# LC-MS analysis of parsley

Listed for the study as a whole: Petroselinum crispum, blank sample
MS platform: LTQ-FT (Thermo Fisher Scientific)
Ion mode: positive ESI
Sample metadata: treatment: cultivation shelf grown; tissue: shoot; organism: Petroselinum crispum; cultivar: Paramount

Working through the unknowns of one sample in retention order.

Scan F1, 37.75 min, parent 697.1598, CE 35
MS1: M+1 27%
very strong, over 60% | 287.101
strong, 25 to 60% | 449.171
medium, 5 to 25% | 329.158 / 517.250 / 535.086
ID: Tentative composition C30H33O19+. A better scan would help confirm this. Much of the strong signal is not assigned to this ion.

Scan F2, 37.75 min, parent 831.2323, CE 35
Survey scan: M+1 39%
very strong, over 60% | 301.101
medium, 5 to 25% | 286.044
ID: Tentative composition C39H43O20+. A better scan would help confirm this. Estimated probability 0.70.
Peaks:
301.101 = C24H13+
Structure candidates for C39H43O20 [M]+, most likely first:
17% Alatanin 2, COc1cc(-c2[o+]c3cc(O)cc(O)c3cc2OC2OC(COC3OC(CO)C(O)C(O)C3O)C(OC(=O)C=Cc3cc(OC)c(O)c(OC)c3)C(O)C2O)ccc1O
83% something else

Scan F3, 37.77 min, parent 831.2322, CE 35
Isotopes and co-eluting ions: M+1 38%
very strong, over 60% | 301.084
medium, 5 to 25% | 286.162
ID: Tentative composition C39H43O20+. A better scan would help confirm this.

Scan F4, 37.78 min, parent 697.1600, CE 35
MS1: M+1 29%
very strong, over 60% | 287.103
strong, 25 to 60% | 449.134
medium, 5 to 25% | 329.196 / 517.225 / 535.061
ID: Tentative composition C30H33O19+. A better scan would help confirm this. Much of the strong signal is not assigned to this ion.

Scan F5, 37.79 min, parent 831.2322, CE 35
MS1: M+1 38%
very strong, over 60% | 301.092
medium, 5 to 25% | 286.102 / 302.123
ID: Tentative composition C39H43O20+. A better scan would help confirm this. Estimated probability 0.70.
Peaks:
301.092 = C13H17O8+
Structure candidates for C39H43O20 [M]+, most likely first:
17% Alatanin 2, COc1cc(-c2[o+]c3cc(O)cc(O)c3cc2OC2OC(COC3OC(CO)C(O)C(O)C3O)C(OC(=O)C=Cc3cc(OC)c(O)c(OC)c3)C(O)C2O)ccc1O
83% something else

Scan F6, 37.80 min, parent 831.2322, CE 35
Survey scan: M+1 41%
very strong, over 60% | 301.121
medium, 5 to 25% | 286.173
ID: Tentative composition C39H43O20+. A better scan would help confirm this. Estimated probability 0.70.
Peaks:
301.121 = C21H17O2+
Structure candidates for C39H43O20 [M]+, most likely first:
17% Alatanin 2, COc1cc(-c2[o+]c3cc(O)cc(O)c3cc2OC2OC(COC3OC(CO)C(O)C(O)C3O)C(OC(=O)C=Cc3cc(OC)c(O)c(OC)c3)C(O)C2O)ccc1O
83% something else

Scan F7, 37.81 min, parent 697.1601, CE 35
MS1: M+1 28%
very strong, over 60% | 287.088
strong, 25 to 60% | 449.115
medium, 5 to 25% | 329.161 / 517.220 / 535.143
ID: Tentative composition C30H33O19+.

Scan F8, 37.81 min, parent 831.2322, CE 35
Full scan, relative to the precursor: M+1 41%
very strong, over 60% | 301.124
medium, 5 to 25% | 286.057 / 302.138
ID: Tentative composition C39H43O20+. A better scan would help confirm this.

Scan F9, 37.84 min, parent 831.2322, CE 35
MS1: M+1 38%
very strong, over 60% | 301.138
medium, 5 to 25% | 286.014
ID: Tentative composition C39H43O20+. A better scan would help confirm this. Much of the strong signal is not assigned to this ion.

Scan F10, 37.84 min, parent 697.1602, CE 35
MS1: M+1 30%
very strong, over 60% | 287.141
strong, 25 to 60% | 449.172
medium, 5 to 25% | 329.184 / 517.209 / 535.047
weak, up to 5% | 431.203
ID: Tentative composition C30H33O19+. A better scan would help confirm this.

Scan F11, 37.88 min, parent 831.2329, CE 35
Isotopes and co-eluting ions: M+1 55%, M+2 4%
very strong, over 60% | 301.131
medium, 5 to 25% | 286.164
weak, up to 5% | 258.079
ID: Tentative composition C39H43O20+. A better scan would help confirm this. Much of the strong signal is not assigned to this ion.

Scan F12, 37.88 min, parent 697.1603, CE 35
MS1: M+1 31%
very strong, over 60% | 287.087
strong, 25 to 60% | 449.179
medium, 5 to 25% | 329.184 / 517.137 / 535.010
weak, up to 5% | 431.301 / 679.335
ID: Ion C30H33O19+, likely [M]+ of C30H33O19; structure open. A better scan would help confirm this. Estimated probability 0.80.
Peaks:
449.179 = C23H29O9+

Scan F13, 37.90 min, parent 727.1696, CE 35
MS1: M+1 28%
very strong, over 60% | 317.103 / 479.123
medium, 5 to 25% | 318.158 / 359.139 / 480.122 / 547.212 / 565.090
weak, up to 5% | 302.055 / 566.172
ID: Candidate ion formulas, none certain: C25H36N4O19P+ 0.29. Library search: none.

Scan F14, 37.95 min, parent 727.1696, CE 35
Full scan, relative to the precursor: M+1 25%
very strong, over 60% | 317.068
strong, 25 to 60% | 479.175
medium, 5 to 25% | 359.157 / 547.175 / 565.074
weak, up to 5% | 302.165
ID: Candidate ion formulas, none certain: C23H41N2O20P2+ 0.09. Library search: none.

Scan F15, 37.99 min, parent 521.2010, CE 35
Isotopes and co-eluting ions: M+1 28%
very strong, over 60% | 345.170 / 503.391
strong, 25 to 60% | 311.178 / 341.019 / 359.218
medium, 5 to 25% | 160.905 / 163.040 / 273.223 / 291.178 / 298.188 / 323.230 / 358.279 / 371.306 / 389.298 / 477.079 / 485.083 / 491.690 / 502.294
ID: Tentative composition C26H33O11+.

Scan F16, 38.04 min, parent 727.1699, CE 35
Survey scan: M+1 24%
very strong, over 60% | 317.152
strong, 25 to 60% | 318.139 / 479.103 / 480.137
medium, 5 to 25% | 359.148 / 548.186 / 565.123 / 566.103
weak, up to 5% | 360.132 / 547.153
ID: Candidate ion formulas, none certain: C25H36N4O19P+ 0.33. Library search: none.

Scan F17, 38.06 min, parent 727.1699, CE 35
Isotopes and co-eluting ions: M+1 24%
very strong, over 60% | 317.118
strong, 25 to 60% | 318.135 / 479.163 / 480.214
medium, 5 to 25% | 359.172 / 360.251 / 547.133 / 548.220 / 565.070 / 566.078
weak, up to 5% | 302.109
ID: Candidate ion formulas, none certain: C25H36N4O19P+ 0.27. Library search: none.

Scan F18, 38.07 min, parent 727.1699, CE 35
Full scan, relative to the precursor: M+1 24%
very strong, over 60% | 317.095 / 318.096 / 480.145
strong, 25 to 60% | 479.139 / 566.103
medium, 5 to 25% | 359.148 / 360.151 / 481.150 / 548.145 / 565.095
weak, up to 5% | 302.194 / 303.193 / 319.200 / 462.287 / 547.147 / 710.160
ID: Candidate ion formulas, none certain: C25H36N4O19P+ 0.11. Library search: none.

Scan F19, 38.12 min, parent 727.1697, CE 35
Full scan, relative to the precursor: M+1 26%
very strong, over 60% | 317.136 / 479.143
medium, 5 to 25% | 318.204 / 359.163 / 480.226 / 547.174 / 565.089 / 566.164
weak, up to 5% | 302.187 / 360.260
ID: Candidate ion formulas, none certain: C25H36N4O19P+ 0.17. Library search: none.

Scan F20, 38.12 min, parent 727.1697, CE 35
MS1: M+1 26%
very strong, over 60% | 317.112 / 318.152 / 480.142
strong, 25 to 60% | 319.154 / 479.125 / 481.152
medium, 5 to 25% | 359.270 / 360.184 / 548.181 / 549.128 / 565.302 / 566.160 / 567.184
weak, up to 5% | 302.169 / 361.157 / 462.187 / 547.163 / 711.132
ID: Candidate ion formulas, none certain: C25H36N4O19P+ 0.21. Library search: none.

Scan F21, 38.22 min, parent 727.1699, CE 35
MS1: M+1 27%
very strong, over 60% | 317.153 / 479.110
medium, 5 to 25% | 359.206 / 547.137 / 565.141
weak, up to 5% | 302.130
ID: Candidate ion formulas, none certain: C25H36N4O19P+ 0.16. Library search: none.

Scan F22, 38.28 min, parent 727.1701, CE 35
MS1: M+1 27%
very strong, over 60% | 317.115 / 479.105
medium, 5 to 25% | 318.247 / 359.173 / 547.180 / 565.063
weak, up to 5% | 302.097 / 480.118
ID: Candidate ion formulas, none certain: C25H36N4O19P+ 0.24. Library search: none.

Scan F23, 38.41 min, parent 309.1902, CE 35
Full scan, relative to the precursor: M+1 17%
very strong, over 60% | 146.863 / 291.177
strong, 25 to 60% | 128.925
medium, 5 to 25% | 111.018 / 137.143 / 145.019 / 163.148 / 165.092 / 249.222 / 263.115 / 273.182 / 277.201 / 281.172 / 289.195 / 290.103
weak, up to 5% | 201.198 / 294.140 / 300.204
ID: Formula: undetermined. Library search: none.

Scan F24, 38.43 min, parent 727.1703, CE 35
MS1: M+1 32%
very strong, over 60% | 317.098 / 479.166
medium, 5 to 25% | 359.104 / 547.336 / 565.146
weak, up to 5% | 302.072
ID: Candidate ion formulas, none certain: C25H36N4O19P+ 0.17. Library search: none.

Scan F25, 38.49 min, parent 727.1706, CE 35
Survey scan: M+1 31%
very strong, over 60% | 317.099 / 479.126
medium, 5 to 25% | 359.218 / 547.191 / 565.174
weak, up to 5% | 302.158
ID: Candidate ion formulas, none certain: C25H36N4O19P+ 0.23. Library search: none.
